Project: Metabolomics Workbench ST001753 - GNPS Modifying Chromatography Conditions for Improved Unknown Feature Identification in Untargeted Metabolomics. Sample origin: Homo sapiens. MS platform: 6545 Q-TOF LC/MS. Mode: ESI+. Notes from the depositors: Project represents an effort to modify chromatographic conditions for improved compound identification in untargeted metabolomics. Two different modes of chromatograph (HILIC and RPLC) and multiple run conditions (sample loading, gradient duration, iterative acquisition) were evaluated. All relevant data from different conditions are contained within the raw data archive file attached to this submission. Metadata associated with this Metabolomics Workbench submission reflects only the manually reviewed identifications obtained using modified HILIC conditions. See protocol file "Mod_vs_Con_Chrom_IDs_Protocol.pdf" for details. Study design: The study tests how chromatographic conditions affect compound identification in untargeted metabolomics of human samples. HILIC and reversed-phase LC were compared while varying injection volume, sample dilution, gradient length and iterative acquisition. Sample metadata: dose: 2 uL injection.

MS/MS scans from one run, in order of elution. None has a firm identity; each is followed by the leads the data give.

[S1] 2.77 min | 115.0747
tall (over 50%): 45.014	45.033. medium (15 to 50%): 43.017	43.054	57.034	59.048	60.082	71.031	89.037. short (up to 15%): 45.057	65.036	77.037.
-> By mass alone: 59.048 C3H7O+, 57.034 C3H5O+, 45.033 C2H5O+, 43.054 C3H7+, 43.017 C2H3O+.

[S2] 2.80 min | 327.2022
tall (over 50%): 45.034 [C2H5O+]	89.060 [C4H9O2+]. medium (15 to 50%): 97.064 [C6H9O+]	133.085 [C6H13O3+]. short (up to 15%): 43.054 [C3H7+]	44.022	75.025	88.074	98.984	100.108	101.056	103.075 [C5H11O2+]	105.034	121.100	149.096 [C10H13O+]	160.089 [C11H12O+•]	161.050	163.111	169.087	195.120	199.072	211.086	215.023	234.157	255.899	256.142	265.108	271.123.
-> [M+H]+ of C14H30O8; best candidate, uncertain: heptaethylene glycol, OCCOCCOCCOCCOCCOCCOCCO.
Ranked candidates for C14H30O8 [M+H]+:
heptaethylene glycol, OCCOCCOCCOCCOCCOCCOCCO: 0.61
not listed: 0.39

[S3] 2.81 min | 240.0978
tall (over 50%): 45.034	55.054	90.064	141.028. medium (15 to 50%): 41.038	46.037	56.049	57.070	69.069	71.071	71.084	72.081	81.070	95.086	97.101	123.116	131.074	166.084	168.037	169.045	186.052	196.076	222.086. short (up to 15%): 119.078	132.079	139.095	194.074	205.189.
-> Losses from the precursor: H2O to 222.086. By mass alone: 97.101 C7H13+, 81.070 C6H9+, 72.081 C4H10N+, 71.084 C5H11+, 69.069 C5H9+, 57.070 C4H9+, 56.049 C3H6N+, 55.054 C4H7+, 45.034 C2H5O+, 41.038 C3H5+.

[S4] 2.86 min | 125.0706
tall (over 50%): 42.034 [C2H4N+ loss of C4H5NO]	84.045 [C4H6NO+ loss of C2H3N]. medium (15 to 50%): 43.018 [C2H3O+ loss of C4H6N2]	83.060 [C4H7N2+ loss of C2H2O]	125.070 [precursor]. short (up to 15%): 42.059	43.028	44.015	55.018	58.064	66.034 [C4H4N+ loss of C2H5NO]	68.050	69.046 [C3H5N2+ loss of C3H4O]	69.069	71.024	77.038	81.044 [C4H5N2+ loss of C2H4O]	81.064	95.085	107.058	108.065	109.075.
-> Ion formula probably C6H9N2O+. This scan alone may not settle the call.

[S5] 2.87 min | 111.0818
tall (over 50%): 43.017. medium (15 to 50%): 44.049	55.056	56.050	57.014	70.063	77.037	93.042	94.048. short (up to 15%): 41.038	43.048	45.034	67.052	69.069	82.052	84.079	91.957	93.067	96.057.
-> By mass alone: 43.017 C2H3O+.

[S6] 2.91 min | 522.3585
tall (over 50%): 184.073 [C5H15NO4P+]. medium (15 to 50%): 104.105. short (up to 15%): 43.017	59.060	91.054 [C7H7+]	100.112 [C6H14N+]	109.028 [C6H5O2+]	125.133 [C9H17+]	135.085	156.172	175.148 [C13H19+]	177.109	183.169	201.092	283.263	419.023	419.050	424.198	450.251	504.482	506.355	522.353 [precursor].
-> Ion formula probably C26H53NO7P+.

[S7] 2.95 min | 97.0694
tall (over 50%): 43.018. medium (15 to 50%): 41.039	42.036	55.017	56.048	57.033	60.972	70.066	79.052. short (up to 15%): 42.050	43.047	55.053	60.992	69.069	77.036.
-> No annotation.

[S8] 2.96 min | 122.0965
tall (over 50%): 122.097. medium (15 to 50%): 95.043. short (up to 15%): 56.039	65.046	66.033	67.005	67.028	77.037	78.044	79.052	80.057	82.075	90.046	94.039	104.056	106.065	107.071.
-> Ion C8H12N+, likely [M+H]+ of C8H11N; structure open.

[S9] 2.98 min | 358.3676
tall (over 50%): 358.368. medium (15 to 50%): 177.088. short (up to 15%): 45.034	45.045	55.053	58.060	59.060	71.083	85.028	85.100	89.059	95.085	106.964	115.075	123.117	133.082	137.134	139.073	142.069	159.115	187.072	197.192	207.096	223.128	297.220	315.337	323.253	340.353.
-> By mass alone: 123.117 C9H15+, 89.059 C4H9O2+, 85.100 C6H13+, 85.028 C4H5O2+, 59.060 C2H7N2+, 45.034 C2H5O+.

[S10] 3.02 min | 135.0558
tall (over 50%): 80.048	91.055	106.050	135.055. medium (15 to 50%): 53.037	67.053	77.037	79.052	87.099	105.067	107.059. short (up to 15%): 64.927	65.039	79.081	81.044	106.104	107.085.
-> Ion formula probably C7H7N2O+. The call may need more than this one scan.

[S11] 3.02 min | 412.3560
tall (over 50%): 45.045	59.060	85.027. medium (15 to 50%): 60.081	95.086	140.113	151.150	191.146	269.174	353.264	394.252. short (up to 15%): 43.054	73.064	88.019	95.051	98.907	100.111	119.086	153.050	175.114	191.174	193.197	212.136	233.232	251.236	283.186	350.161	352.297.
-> By mass alone: 119.086 C9H11+, 95.086 C7H11+, 60.081 C3H10N+, 59.060 C2H7N2+, 43.054 C3H7+.

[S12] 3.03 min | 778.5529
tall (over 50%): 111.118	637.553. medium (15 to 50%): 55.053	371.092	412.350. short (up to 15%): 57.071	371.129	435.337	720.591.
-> By mass alone: 111.118 C8H15+, 57.071 C4H9+, 55.053 C4H7+.

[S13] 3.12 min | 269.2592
tall (over 50%): 43.017 [C2H3O+]	61.039	73.039 [C2H5N2O+]	136.118. medium (15 to 50%): 57.070 [C4H9+]	69.069 [C5H9+]	101.059	107.086 [C8H11+]	111.025	113.060	123.115	147.118 [C11H15+]	153.155	163.112	183.024	252.059. short (up to 15%): 61.064 [C3H9O+]	111.045	181.082	181.124	187.093.
-> Ion formula probably C16H33N2O+.

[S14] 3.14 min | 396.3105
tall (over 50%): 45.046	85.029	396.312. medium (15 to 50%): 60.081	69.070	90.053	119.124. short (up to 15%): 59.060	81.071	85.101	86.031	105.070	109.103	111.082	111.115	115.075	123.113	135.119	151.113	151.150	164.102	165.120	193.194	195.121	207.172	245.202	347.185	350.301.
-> Composition C23H42NO4+; not identified further.

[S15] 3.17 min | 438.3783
tall (over 50%): 89.060	133.086	239.149 [C10H23O6+]. medium (15 to 50%): 45.033 [C2H5O+]	45.045	59.061	67.054 [C5H7+]	73.064 [C4H9O+]	99.043 [C5H7O2+]	100.112	135.115	203.104. short (up to 15%): 71.086 [C5H11+]	90.064	99.058	101.057	111.081 [C7H11O+]	168.064	177.110	195.119	207.125	329.194	364.285	382.161	420.255	420.396	421.253	421.357.
-> [M+NH4]+ of C23H48O6; a weak lead is 2-[2-[2-[2-(2-tridecoxyethoxy)ethoxy]ethoxy]ethoxy]ethanol, CCCCCCCCCCCCCOCCOCCOCCOCCOCCO or something close to it. Likely class: Organooxygen compounds.
Ranked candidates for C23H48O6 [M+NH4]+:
2-[2-[2-[2-(2-tridecoxyethoxy)ethoxy]ethoxy]ethoxy]ethanol, CCCCCCCCCCCCCOCCOCCOCCOCCOCCO: 0.17
CCCCCCCCCCCC(C)OCCOCCOCCOCCOCCO (in silico): 0.05
not listed: 0.78

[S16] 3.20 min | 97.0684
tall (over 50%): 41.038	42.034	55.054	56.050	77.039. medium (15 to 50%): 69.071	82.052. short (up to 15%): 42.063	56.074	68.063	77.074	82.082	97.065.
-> Unassigned.

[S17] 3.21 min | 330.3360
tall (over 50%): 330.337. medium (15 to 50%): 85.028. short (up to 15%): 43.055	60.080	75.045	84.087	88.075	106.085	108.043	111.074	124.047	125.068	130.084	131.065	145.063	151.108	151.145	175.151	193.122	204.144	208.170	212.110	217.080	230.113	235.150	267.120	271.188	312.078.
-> Ion formula probably C20H44NO2+.

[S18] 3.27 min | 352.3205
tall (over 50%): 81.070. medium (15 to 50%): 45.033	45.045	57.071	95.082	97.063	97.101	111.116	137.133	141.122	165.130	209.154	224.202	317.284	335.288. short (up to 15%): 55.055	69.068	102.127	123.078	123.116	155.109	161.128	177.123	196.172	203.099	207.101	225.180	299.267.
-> Ion formula probably C22H42NO2+.

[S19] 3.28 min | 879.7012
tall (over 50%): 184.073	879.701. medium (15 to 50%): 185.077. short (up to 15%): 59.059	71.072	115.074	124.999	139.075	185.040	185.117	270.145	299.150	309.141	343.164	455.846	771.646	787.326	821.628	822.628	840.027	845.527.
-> Probably PC O-44:5, C52H96NO7P, as [M+H]+. What was isolated is the M+1 isotope of that ion.
